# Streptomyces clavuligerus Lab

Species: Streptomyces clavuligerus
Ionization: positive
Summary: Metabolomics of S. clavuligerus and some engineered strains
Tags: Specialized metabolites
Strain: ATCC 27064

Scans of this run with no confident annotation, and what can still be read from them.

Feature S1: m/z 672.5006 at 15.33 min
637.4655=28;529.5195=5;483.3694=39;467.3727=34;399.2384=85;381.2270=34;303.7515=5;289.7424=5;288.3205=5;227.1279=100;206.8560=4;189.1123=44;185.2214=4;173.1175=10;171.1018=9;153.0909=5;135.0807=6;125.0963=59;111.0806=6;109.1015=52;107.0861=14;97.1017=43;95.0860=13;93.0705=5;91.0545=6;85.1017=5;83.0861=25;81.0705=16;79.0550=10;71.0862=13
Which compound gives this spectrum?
Precursor loses H2O + NH3 to 637.4655. Low-mass fragments fit 173.1175 C9H17O3+, 171.1018 C9H15O3+, 135.0807 C9H11O+, 125.0963 C8H13O+, 111.0806 C7H11O+, 109.1015 C8H13+, 107.0861 C8H11+, 97.1017 C7H13+, 95.0860 C7H11+, 93.0705 C7H9+, 91.0545 C7H7+, 85.1017 C6H13+, 83.0861 C6H11+, 81.0705 C6H9+. No confident formula. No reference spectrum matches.

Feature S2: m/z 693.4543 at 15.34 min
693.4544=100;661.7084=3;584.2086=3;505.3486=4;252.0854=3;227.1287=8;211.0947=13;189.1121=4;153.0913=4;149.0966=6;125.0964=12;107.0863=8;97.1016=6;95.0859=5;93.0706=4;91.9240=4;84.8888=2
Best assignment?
Low-mass fragments fit 153.0913 C9H13O2+, 149.0966 C10H13O+, 125.0964 C8H13O+, 107.0863 C8H11+, 97.1016 C7H13+, 95.0859 C7H11+, 93.0706 C7H9+. No confident formula. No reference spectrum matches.

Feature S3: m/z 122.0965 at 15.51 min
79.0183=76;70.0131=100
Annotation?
Tentative composition C8H12N+. Some main peaks are unassigned, so the spectrum may be mixed.

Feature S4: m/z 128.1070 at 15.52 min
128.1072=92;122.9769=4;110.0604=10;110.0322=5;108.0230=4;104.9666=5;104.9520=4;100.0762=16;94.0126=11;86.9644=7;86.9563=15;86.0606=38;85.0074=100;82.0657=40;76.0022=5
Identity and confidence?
Tentative composition C7H14NO+. This spectrum alone may not be enough to confirm it.

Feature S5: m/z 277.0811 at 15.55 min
277.0810=11 [C9H19NaO6P+ precursor];143.1066=48 [C8H15O2+ (loss of CH4NaO4P)];134.9818=100 [CH5NaO4P+ (loss of C8H14O2)];125.0962=6 [C8H13O+ (loss of CH6NaO5P)]
Best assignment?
Likely formula C9H19O6P ([M+Na]+, ion C9H19NaO6P+).

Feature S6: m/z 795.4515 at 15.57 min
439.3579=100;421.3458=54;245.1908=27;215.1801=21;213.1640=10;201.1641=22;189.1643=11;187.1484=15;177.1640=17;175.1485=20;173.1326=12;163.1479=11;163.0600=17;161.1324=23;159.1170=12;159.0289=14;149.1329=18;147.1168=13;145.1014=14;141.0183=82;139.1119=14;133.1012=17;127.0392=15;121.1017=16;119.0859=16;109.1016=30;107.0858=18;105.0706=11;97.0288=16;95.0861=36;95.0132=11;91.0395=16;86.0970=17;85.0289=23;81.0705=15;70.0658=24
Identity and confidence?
Low-mass fragments fit 173.1326 C13H17+, 163.1479 C12H19+, 161.1324 C12H17+, 159.1170 C12H15+, 159.0289 C6H7O5+, 149.1329 C11H17+, 147.1168 C11H15+, 145.1014 C11H13+, 141.0183 C6H5O4+, 139.1119 C9H15O+, 133.1012 C10H13+, 127.0392 C6H7O3+, 121.1017 C9H13+, 119.0859 C9H11+, 109.1016 C8H13+, 107.0858 C8H11+, 105.0706 C8H9+, 97.0288 C5H5O2+, 95.0861 C7H11+, 95.0132 C5H3O2+, 91.0395 C3H7O3+, 86.0970 C5H12N+, 85.0289 C4H5O2+, 81.0705 C6H9+. Possible markers: 86.0970 (leucine or isoleucine immonium). No confident formula. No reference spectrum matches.

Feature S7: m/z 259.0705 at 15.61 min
259.0714=10 [C9H17NaO5P+ precursor];217.9572=5;217.0818=6;212.9789=9;171.0764=16;168.9890=10;139.0580=7;138.0553=5;134.9819=96 [CH5NaO4P+ (loss of C8H12O)];125.0963=100 [C8H13O+ (loss of CH4NaO4P)];71.0499=5 [C4H7O+ (loss of C5H10NaO4P)]
What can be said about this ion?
Tentative composition C9H17NaO5P+. Another ion of the same compound would help confirm this.

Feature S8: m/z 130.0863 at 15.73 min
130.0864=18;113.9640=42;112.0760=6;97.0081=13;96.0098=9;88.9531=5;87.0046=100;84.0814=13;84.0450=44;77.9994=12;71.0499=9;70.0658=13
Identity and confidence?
Likely formula C6H11NO2 ([M+H]+, ion C6H12NO2+). Some main peaks are unassigned, so the spectrum may be mixed.

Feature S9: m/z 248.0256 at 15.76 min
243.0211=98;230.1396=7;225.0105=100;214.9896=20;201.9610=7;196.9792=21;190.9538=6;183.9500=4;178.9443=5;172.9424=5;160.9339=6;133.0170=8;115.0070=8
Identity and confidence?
Likely metal adduct ion.

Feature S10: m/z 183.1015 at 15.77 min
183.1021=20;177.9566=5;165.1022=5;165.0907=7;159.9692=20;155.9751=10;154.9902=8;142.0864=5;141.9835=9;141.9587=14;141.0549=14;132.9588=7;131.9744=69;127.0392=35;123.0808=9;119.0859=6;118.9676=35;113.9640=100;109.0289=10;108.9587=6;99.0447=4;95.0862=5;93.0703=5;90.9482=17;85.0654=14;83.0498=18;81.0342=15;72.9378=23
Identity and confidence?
Likely formula C10H14O3 ([M+H]+, ion C10H15O3+). Some main peaks are unassigned, so the spectrum may be mixed.

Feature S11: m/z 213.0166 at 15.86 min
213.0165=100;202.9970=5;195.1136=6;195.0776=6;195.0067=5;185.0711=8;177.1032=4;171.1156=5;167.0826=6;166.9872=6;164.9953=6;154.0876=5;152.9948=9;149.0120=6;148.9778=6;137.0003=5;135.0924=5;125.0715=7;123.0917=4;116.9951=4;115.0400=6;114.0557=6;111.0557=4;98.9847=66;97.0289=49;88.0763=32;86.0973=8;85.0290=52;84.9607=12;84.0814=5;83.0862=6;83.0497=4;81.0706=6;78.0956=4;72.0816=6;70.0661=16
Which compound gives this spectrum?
Precursor loses C2H4O2 to 152.9948. Low-mass fragments fit 85.0290 C4H5O2+. No confident formula. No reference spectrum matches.

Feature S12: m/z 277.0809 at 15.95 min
277.0821=16 [C9H19NaO6P+ precursor];259.0715=4 [C9H17NaO5P+ (loss of H2O)];230.9580=4;145.0698=4;144.0661=4;143.1067=44 [C8H15O2+ (loss of CH4NaO4P)];139.0586=25;138.0549=12;134.9819=100 [CH5NaO4P+ (loss of C8H14O2)];125.0970=6 [C8H13O+ (loss of CH6NaO5P)];71.0497=7 [C4H7O+]
What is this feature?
Likely formula C9H19O6P ([M+Na]+, ion C9H19NaO6P+).

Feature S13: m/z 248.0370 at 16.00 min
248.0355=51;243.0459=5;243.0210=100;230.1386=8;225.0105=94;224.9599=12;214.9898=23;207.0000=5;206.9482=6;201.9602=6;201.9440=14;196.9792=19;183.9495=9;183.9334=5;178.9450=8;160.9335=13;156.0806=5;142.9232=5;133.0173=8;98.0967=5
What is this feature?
Low-mass fragments fit 156.0806 C11H10N+. No confident formula. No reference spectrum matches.

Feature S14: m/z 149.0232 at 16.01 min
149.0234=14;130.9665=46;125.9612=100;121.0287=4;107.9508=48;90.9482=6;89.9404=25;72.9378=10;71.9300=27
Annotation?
Likely inorganic or metal-containing ion.
